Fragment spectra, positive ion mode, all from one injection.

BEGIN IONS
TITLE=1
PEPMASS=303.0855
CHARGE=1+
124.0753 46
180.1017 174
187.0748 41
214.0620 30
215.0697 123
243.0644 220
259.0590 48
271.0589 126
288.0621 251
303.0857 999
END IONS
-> [M+H]+ of C16H14O6; a weak lead is Graphislactone A, COc1cc(O)c2c(=O)oc3c(O)c(OC)cc(C)c3c2c1 or something close to it. Estimated probability 0.57. Retention 358 s.
Fragment ions: 187.0748 C12H11O2+ | 214.0620 C13H10O3+• | 215.0697 C13H11O3+ | 243.0644 C14H11O4+ | 259.0590 C14H11O5+ | 271.0589 C15H11O5+ | 288.0621 C15H12O6+• | 303.0857 C16H15O6+ precursor
Chance of each structure for C16H14O6 [M+H]+: Graphislactone A, COc1cc(O)c2c(=O)oc3c(O)c(OC)cc(C)c3c2c1, p=21% | none of these, p=79%

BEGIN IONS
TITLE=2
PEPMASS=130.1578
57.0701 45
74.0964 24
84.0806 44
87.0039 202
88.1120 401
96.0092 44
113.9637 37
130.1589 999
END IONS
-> Neutral losses: C3H6 to 88.1120. Low-mass fragments fit 88.1120 C5H14N+, 74.0964 C4H12N+, 57.0701 C4H9+. No formula scored well. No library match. Retention 359 s.

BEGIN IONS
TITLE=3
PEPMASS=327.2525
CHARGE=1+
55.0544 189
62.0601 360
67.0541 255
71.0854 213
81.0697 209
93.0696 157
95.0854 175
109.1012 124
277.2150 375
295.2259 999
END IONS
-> Ion C19H35O4+, likely [M+H]+ of C19H34O4; structure open. Estimated probability 0.83. Retention 507 s.
Fragment ions: 55.0544 C4H7+ | 67.0541 C5H7+ | 71.0854 C5H11+ | 81.0697 C6H9+ | 93.0696 C7H9+ | 95.0854 C7H11+ | 109.1012 C8H13+ | 277.2150 C18H29O2+ | 295.2259 C18H31O3+

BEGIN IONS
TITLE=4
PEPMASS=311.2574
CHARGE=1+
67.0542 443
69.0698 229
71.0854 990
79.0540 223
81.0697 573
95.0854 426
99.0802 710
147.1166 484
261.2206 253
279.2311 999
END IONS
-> A weak lead: FA 18:2;O methyl ester, C19H34O3, [M+H]+. Estimated probability 0.66. Retention 495 s.
Fragment ions: 67.0542 C5H7+ | 69.0698 C5H9+ | 71.0854 C5H11+ | 79.0540 C6H7+ | 81.0697 C6H9+ | 95.0854 C7H11+ | 99.0802 C6H11O+ | 147.1166 C11H15+ | 261.2206 C18H29O+ | 279.2311 C18H31O2+

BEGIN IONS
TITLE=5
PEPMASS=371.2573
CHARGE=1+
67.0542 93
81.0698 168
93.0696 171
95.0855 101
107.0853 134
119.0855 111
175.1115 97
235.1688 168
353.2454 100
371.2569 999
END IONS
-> [M+H]+ of C24H34O3; best candidate, uncertain: 3-oxochola-4,6-dien-24-oate, CC(CCC(=O)O)C1CCC2C3C=CC4=CC(=O)CCC4(C)C3CCC12C. Estimated probability 0.52. Retention 407 s.
Fragment ions: 67.0542 C5H7+ | 81.0698 C6H9+ | 93.0696 C7H9+ | 95.0855 C7H11+ | 107.0853 C8H11+ | 119.0855 C9H11+ | 175.1115 C12H15O+ | 235.1688 C15H23O2+ | 371.2569 C24H35O3+ precursor
Chance of each structure for C24H34O3 [M+H]+: 3-oxochola-4,6-dien-24-oate, CC(CCC(=O)O)C1CCC2C3C=CC4=CC(=O)CCC4(C)C3CCC12C, p=52% | CC(CC(=O)O)C1CCC2C3C=CC4=CC(=O)CC(C)C4(C)C3CCC12C, p=10% | CC1CC2C3CCC4=CC(=O)CCC4(C)C3=CCC2(C)C1C(=O)CCCO, p=8% | C=CCC1CC2=CC(=O)CCC2(C)C2CCC3(C)C(CC(=O)O)CCC3C12, p=6% | none of these, p=24%

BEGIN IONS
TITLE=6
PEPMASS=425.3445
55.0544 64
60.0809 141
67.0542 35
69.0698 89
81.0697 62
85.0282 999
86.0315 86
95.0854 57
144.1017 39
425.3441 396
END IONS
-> Ion C25H46NO4+, likely [M+NH4]+ of C25H42O4; structure open. What was isolated is the M+1 isotope of that ion. Estimated probability 0.71. Retention 399 s.

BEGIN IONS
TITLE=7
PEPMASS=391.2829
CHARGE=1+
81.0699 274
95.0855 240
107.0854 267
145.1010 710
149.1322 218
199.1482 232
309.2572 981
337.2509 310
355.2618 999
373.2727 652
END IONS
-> Ion C24H39O4+, likely [M+H]+ of C24H38O4; structure open. Estimated probability 0.93. Retention 398 s.
Fragment ions: 81.0699 C6H9+ | 95.0855 C7H11+ | 107.0854 C8H11+ | 145.1010 C11H13+ | 149.1322 C11H17+ | 199.1482 C15H19+ | 309.2572 C23H33+ | 337.2509 C24H33O+ | 355.2618 C24H35O2+ | 373.2727 C24H37O3+
Chance of each structure for C24H38O4 [M+H]+: Apocholic acid, CC(CCC(=O)O)C1CCC2=C3CCC4CC(O)CCC4(C)C3CC(O)C21C, p=30% | CC(CCC(=O)O)C1CCC2C3CCC4CCCCC4(C)C3C(=O)C(O)C12C, p=8% | 3beta-Hydroxy-11-oxo-5beta-cholan-24-oic Acid, CC(CCC(=O)O)C1CCC2C3CCC4CC(O)CCC4(C)C3C(=O)CC12C, p=6% | 3a,7k-chenodeoxy-cholic-acid, CC(CCC(=O)O)C1CCC2C3C(=O)CC4CC(O)CCC4(C)C3CCC12C, p=4% | none of these, p=52%

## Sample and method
Organism: Mus musculus
Instrument: Q Exactive
Study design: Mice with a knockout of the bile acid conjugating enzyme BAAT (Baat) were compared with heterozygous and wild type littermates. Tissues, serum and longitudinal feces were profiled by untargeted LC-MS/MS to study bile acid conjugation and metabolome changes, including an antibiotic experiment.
Material: feces
Genotype: wild type
Extract: 70% methanol
Dataset: BAAT knockout mouse metabolome
Repository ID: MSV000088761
